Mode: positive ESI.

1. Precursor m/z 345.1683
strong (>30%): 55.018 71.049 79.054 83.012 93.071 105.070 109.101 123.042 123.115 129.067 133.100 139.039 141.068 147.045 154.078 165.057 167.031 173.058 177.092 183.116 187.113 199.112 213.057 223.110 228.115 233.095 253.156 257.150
Losses from the precursor: C6H10O4 to 199.112, C6H10O5 to 183.116. Assigned ions: 199.112 C14H15O+, 109.101 C8H13+, 83.012 C4H3O2+, 79.054 C6H7+. Ion formula C20H25O5+; adduct and structure open. (p = 1.00). Retention 7.3 min.
Ranked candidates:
- Enmein, C=C1C(=O)C23CC1CCC2C12COC(O)C1C(C)(C)C(O)CC2OC3=O as [M+H-H2O]+ (0.23)
- CC(=O)OCCC=CC=CC=CCCc1ccc(O)c(OC(C)=O)c1 as [M+H]+ (0.05)
- CC(=O)OCCC=CC=CC=CCCc1ccc(OC(C)=O)c(O)c1 as [M+H]+ (0.03)
- something else (0.69)

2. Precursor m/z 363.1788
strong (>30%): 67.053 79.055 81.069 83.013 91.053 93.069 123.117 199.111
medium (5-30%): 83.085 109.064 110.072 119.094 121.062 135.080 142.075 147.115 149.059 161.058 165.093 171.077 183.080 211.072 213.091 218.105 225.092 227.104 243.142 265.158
Main product ions: 123.117 C9H15+, 83.013 C4H3O2+, 79.055 C6H7+. Ion C20H27O6+, likely [M+H]+ of C20H26O6; structure open. Retention 7.3 min.

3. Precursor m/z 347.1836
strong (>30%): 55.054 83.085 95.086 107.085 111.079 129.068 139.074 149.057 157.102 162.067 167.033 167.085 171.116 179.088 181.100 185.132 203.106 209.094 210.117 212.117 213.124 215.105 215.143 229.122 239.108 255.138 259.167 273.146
Losses from the precursor: C5H8O4 to 215.143, C6H10O5 to 185.132. Fragments: 107.085 C8H11+, 95.086 C7H11+. Ion formula C20H27O5+; adduct and structure open. Retention 7.2 min.

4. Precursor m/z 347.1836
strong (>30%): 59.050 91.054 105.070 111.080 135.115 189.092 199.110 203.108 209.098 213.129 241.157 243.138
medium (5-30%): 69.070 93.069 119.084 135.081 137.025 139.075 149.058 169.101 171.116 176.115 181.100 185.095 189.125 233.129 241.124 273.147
Fragment formulas: 243.138 C16H19O2+, 111.080 C7H11O+, 105.070 C8H9+, 59.050 C3H7O+. Ion formula C20H27O5+; adduct and structure open. Retention 7.2 min.

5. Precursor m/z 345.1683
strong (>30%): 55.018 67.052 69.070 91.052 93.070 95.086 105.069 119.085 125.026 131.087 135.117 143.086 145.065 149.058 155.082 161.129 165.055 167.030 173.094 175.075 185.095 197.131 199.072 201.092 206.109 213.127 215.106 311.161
Losses from the precursor: C5H8O4 to 213.127. Assigned ions: 213.127 C15H17O+, 175.075 C11H11O2+, 135.117 C10H15+, 93.070 C7H9+, 69.070 C5H9+, 55.018 C3H3O+. Ion formula C20H25O5+; adduct and structure open. Retention 7.3 min.

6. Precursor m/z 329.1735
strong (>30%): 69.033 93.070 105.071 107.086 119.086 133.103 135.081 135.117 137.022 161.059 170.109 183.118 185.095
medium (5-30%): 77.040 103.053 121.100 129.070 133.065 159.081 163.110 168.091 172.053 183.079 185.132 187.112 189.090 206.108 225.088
Losses from the precursor: C6H10O4 to 183.118. Fragments: 161.059 C10H9O2+, 135.117 C10H15+, 119.086 C9H11+, 93.070 C7H9+. Ion C20H25O4+, likely [M+H]+ of C20H24O4; structure open. (p = 0.83). Retention 7.3 min.
Ranked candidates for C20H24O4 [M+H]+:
- Crocetin, CC(C=CC=C(C)C(=O)O)=CC=CC=C(C)C=CC=C(C)C(=O)O (0.12)
- C=C(C)C=CCC(C)=CCOc1ccc(C=CC(=O)O)cc1OC (in silico) (0.04)
- something else (0.84)

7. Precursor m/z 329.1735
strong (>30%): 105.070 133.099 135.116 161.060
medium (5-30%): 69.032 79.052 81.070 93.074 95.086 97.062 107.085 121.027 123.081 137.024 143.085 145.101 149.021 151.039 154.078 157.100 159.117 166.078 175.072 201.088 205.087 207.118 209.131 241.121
Ion C20H25O4+, likely [M+H]+ of C20H24O4; structure open. (p = 0.71). Retention 7.3 min.

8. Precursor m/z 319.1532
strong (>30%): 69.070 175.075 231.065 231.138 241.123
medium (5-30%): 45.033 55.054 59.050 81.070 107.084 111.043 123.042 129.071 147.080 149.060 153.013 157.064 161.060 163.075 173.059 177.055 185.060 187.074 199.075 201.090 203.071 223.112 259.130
Main product ions: 231.138 C15H19O2+, 175.075 C11H11O2+. Ion C18H23O5+, likely [M+H]+ of C18H22O5; structure open. (p = 0.83). Retention 7.2 min.
Ranked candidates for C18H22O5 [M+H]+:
- COC(=O)C1(C)CCCC2(C)c3cc(=O)oc(=O)cc3CCC12 (0.08)
- COC(=O)C1(C)CCCC2(C)c3c(ccc(=O)oc3=O)CCC12 (0.04)
- something else (0.88)

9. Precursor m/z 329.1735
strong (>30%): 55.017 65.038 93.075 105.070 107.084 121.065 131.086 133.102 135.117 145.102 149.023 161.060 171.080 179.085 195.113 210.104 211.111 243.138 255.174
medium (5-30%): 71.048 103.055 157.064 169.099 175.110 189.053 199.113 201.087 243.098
Losses from the precursor: C2H2O3 to 255.174. Assigned ions: 211.111 C15H15O+, 161.060 C10H9O2+, 149.023 C8H5O3+, 135.117 C10H15+, 133.102 C10H13+, 105.070 C8H9+. Ion C20H25O4+, likely [M+H]+ of C20H24O4; structure open. (p = 0.83). Retention 7.3 min.

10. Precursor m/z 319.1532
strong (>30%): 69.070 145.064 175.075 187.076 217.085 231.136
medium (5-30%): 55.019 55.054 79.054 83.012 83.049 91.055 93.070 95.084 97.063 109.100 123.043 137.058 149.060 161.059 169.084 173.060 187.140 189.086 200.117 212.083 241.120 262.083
Peaks explained: 187.076 C12H11O2+, 175.075 C11H11O2+, 69.070 C5H9+. Best ion formula, uncertain: C18H23O5+. (p = 0.90). Retention 7.2 min.

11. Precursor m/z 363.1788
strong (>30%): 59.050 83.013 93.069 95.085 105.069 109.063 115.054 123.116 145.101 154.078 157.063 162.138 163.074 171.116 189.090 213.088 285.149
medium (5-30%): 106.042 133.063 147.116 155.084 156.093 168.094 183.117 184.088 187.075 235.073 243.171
Losses from the precursor: C6H12O6 to 183.117. Fragment formulas: 95.085 C7H11+, 93.069 C7H9+, 83.013 C4H3O2+. Ion C20H27O6+, likely [M+H]+ of C20H26O6; structure open. (p = 0.79). Retention 7.2 min.
Ranked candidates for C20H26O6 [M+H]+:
- Enmein, C=C1C(=O)C23CC1CCC2C12COC(O)C1C(C)(C)C(O)CC2OC3=O (0.20)
- something else (0.80)

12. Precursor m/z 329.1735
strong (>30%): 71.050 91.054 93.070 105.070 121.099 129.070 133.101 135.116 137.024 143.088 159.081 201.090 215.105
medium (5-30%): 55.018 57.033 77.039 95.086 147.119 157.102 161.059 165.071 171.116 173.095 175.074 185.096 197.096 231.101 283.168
Losses from the precursor: CH2O2 to 283.168. Assigned ions: 159.081 C11H11O+, 133.101 C10H13+, 129.070 C10H9+, 105.070 C8H9+, 93.070 C7H9+, 91.054 C7H7+. Ion formula C20H25O4+; adduct and structure open. (p = 0.99). Retention 7.3 min.

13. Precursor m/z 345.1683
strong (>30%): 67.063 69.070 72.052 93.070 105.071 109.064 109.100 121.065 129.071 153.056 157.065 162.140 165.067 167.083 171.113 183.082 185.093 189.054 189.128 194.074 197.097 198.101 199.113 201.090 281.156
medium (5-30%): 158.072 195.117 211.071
Fragments: 189.054 C11H9O3+, 69.070 C5H9+. Ion formula C20H25O5+; adduct and structure open. Retention 7.3 min.

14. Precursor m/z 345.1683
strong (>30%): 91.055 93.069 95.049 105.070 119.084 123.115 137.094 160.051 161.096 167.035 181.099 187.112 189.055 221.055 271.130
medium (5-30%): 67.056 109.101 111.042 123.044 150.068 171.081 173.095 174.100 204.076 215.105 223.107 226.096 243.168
Fragments: 161.096 C11H13O+, 93.069 C7H9+. Ion formula C20H25O5+; adduct and structure open. Retention 7.3 min.

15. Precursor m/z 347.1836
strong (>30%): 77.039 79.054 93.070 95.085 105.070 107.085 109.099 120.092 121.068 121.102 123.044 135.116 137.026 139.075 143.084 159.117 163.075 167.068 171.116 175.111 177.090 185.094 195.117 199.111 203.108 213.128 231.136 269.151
Fragment formulas: 213.128 C15H17O+, 139.075 C8H11O2+, 135.116 C10H15+, 107.085 C8H11+, 105.070 C8H9+, 93.070 C7H9+. Ion formula C20H27O5+; adduct and structure open. (p = 0.97). Retention 7.2 min.

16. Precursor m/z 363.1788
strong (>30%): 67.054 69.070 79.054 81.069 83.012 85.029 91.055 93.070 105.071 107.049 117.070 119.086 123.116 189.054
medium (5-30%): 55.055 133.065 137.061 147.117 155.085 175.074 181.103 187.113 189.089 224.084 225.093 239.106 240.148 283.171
Assigned ions: 93.070 C7H9+, 91.055 C7H7+, 79.054 C6H7+. Ion C20H27O6+, likely [M+H]+ of C20H26O6; structure open. (p = 0.83). Retention 7.3 min.

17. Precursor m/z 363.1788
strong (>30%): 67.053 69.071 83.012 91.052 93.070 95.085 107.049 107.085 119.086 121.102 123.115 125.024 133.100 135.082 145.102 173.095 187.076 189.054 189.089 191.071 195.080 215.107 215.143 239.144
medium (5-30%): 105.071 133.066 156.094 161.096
Fragments: 195.080 C14H11O+, 145.102 C11H13+, 121.102 C9H13+, 93.070 C7H9+, 69.071 C5H9+, 67.053 C5H7+. Ion C20H27O6+, likely [M+H]+ of C20H26O6; structure open. (p = 0.70). Retention 7.2 min.

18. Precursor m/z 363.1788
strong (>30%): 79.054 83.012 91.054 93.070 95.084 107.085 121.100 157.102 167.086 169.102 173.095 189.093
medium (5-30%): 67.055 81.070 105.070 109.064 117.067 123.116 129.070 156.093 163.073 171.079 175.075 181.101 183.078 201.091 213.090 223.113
Fragment formulas: 93.070 C7H9+, 91.054 C7H7+, 83.012 C4H3O2+. Ion C20H27O6+, likely [M+H]+ of C20H26O6; structure open. (p = 0.80). Retention 7.3 min.

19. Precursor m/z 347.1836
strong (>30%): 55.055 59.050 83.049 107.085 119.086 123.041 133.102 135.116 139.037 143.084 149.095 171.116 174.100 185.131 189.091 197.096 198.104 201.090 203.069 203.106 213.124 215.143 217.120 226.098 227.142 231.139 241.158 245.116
Losses from the precursor: C5H8O4 to 215.143, C6H10O5 to 185.131. Fragments: 203.106 C13H15O2+, 83.049 C5H7O+. Ion formula C20H27O5+; adduct and structure open. (p = 0.97). Retention 7.2 min.

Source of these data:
Organism or sample type: Sandwithia guyanensis
Mass spectrometer: 6520 Quadrupole Time-of-Flight LC/MS
Study design: Untargeted LC-MS/MS profiling of a Sandwithia guyanensis bark extract and its chromatographic fractions. The runs are fractions of one extract, so no group comparison is designed.
Preparation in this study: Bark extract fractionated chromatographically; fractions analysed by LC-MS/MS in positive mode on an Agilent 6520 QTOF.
Material: bark
Fraction: F9
Study: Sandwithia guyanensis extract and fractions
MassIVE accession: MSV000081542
